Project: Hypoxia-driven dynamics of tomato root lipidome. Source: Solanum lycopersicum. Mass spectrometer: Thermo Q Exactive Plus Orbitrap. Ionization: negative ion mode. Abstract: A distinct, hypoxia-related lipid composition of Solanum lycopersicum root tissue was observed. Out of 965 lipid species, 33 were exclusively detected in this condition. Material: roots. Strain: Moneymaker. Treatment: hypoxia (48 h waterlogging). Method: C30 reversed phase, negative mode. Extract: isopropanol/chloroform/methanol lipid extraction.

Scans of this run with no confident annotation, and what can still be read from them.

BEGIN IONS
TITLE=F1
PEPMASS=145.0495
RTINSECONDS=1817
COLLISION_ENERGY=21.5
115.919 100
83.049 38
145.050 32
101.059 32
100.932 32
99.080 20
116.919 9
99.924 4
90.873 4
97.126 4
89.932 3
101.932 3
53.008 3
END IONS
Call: Likely inorganic or metal-containing ion. A better scan would help confirm this. (p = 0.78) The spectrum may be mixed.

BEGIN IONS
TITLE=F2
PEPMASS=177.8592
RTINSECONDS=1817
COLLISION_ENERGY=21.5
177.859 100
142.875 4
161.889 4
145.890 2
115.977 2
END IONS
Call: Likely inorganic or metal-containing ion. A better scan would help confirm this. (p = 0.78)

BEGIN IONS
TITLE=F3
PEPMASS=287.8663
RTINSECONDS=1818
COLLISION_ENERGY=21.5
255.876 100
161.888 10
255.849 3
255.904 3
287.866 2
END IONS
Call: Likely inorganic or metal-containing ion. A better scan would help confirm this. (p = 0.78)

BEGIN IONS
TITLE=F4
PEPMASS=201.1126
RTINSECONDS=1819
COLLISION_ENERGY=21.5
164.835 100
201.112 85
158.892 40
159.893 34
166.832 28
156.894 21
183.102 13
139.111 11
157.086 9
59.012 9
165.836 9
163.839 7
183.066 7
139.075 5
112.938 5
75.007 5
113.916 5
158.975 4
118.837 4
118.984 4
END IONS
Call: Tentative composition C10H17O4-. The spectrum may be mixed.

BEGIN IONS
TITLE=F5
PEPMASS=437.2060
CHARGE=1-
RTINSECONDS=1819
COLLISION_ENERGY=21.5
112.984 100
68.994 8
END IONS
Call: Tentative composition C23H30N2NaO5-. Another ion of the same compound would help confirm this.

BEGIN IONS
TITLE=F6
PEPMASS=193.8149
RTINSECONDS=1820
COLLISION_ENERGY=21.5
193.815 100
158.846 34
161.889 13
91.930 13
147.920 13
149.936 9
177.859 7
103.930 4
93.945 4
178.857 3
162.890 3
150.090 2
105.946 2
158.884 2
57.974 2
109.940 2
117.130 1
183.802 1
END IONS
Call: Likely inorganic or metal-containing ion. (p = 0.80) The spectrum may be mixed.

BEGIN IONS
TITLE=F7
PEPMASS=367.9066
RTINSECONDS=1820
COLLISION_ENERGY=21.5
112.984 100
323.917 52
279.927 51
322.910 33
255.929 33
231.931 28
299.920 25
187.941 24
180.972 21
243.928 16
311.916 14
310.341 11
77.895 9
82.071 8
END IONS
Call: Likely inorganic or metal-containing ion. (p = 0.80)

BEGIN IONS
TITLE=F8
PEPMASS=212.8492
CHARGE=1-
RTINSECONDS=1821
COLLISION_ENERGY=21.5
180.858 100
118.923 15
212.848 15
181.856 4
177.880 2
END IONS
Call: Likely inorganic or metal-containing ion. (p = 0.80)
